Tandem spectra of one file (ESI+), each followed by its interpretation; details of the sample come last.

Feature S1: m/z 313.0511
(204.0438,1.00), (313.0512,0.75) <C12H14ClN4O2S+ (precursor)>, (124.0868,0.34) <C6H10N3+ (C6H4ClNO2S lost)>, (189.9724,0.23) <C6H5ClNO2S+ (C6H9N3 lost)>, (142.0052,0.20) <C6H5ClNO+ (C6H9N3OS lost)>, (211.0981,0.06) <C12H11N4+ (H3ClO2S lost)>, (126.0104,0.06) <C6H5ClN+ (C6H9N3O2S lost)>, (122.0711,0.03), (266.9106,0.03), (248.8998,0.03), (102.0105,0.03), (205.0470,0.03), (84.9598,0.02), (210.9198,0.02), (189.1210,0.02), (220.9062,0.02), (178.0845,0.01), (167.8124,0.01)
ID: Tentatively Cc1cc(C)nc(NS(=O)(=O)c2ccc(N)c(Cl)c2)n1 (C12H13ClN4O2S, [M+H]+). Likely class: Benzene and substituted derivatives. (p = 0.54). Observed at 4.8 min.
Ranked candidates for C12H13ClN4O2S [M+H]+: Cc1cc(C)nc(NS(=O)(=O)c2ccc(N)c(Cl)c2)n1 0.54; Cc1cc(C)nc(NS(=O)(=O)c2ccc(N)cc2Cl)n1 0.16; Cc1cc(C)nc(NS(=O)(=O)c2ccc(NCl)cc2)n1 0.04; other 0.26

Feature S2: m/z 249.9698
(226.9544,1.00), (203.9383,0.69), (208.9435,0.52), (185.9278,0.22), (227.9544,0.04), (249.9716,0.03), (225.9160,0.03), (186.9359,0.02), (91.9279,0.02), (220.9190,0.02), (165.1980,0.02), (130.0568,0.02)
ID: Likely inorganic or metal-containing ion. (p = 0.80). Observed at 4.8 min.

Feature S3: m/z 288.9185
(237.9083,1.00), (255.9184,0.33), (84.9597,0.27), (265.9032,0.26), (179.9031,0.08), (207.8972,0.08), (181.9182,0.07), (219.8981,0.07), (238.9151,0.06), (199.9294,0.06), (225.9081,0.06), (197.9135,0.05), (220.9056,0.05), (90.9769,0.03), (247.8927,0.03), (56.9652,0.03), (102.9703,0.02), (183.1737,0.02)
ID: Likely inorganic or metal-containing ion. (p = 0.80). Observed at 4.8 min.

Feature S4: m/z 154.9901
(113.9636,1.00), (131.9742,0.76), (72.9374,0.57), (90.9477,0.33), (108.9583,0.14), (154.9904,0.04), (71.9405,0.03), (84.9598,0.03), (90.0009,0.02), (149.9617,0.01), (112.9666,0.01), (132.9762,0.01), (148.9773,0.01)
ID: Likely inorganic or metal-containing ion. (p = 0.80). Observed at 4.9 min.

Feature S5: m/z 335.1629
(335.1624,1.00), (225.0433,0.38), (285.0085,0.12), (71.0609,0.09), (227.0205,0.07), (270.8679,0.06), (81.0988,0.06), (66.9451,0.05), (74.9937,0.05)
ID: Likely siloxane background ion. (p = 0.95). Observed at 4.9 min.

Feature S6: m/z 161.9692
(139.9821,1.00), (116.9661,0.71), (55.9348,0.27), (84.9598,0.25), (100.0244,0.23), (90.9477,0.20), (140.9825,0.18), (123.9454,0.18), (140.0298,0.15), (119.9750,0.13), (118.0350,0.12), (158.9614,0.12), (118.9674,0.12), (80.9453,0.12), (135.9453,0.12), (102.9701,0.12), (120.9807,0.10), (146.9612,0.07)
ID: Likely inorganic or metal-containing ion. (p = 0.80). Observed at 4.9 min.

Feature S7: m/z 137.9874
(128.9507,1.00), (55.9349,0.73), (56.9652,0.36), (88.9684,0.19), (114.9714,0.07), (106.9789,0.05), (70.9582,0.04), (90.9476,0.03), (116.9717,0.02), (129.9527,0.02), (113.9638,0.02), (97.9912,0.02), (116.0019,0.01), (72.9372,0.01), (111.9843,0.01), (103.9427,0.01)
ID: Likely inorganic or metal-containing ion. (p = 0.80). Observed at 4.9 min.

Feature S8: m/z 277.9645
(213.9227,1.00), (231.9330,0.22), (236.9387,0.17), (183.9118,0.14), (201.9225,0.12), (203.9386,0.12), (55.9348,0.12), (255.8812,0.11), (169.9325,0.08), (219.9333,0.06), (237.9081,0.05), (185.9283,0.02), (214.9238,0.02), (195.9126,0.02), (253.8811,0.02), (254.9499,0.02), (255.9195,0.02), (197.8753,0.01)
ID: Likely inorganic or metal-containing ion. (p = 0.80). Observed at 4.9 min.

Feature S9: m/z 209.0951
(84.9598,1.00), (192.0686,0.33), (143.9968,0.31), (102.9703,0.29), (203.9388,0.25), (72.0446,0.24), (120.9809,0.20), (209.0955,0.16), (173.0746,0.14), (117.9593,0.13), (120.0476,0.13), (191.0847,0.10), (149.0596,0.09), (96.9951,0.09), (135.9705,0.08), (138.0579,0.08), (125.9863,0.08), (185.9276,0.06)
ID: Neutral losses: NH3 to 192.0686, 2 H2O to 173.0746. No confident formula. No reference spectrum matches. Observed at 4.9 min.

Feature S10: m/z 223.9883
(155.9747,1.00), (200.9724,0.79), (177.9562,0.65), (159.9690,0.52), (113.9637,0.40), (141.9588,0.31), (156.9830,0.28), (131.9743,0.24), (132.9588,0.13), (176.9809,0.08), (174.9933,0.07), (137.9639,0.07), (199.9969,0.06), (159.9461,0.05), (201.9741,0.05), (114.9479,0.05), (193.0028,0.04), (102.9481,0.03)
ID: Likely inorganic or metal-containing ion. (p = 0.80). Observed at 4.9 min.

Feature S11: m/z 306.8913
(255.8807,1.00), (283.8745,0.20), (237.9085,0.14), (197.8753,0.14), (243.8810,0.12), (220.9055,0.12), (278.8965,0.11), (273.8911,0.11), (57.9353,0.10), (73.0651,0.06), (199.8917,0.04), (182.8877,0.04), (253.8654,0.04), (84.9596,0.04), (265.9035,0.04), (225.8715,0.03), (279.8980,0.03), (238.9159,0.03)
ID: Likely inorganic or metal-containing ion. (p = 0.80). Observed at 5.0 min.

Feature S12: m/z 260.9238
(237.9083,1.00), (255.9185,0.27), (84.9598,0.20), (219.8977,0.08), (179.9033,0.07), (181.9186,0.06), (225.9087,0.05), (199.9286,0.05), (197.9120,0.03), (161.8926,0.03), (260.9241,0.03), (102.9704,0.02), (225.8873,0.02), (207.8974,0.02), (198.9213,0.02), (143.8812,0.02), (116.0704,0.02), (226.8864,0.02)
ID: Likely inorganic or metal-containing ion. (p = 0.80). Observed at 5.0 min.

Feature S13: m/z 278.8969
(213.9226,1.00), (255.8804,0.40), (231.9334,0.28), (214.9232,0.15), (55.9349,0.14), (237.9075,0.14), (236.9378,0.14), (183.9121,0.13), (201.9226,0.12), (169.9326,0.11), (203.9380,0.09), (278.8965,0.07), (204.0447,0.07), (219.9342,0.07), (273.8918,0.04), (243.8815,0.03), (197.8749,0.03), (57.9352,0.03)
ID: Likely inorganic or metal-containing ion. (p = 0.80). Observed at 5.0 min.

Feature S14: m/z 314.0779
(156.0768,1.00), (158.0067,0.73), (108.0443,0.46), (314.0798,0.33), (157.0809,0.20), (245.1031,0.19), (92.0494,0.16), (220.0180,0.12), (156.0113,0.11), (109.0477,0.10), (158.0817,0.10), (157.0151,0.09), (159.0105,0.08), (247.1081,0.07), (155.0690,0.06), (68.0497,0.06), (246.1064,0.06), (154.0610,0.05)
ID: No confident formula. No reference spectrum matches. Observed at 5.0 min.

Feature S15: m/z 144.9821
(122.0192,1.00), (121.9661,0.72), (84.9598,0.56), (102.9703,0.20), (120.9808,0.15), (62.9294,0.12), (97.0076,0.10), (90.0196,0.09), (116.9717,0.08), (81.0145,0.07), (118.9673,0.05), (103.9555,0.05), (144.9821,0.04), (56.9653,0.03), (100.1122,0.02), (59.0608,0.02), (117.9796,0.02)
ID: Likely inorganic or metal-containing ion. (p = 0.80). Observed at 5.1 min.

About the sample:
Mass spectrometer: Q Exactive
Sample: method: Luna 1.6 um C18 PS; run type: blank
Study: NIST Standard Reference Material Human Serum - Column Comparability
Keywords: GNPS, NIST, Serum, Chromatography
